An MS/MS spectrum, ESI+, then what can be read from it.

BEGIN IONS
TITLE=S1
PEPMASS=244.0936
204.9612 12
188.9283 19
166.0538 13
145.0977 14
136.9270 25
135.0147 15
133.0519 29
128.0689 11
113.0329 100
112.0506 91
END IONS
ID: Ion C9H14N3O5+, likely [M+H]+ of C9H13N3O5; structure open. RT 23 s.

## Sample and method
Species: Mus musculus
Acquired on: Bruker impact HD (Q-TOF)
Preparation in this study: Tissue and biofluid extracts analysed by LC-MS/MS on a Bruker impact HD Q-TOF.
Treatment: saline (vehicle control)
Time: embryonic day 17.5
Material: fetal intestine
Study: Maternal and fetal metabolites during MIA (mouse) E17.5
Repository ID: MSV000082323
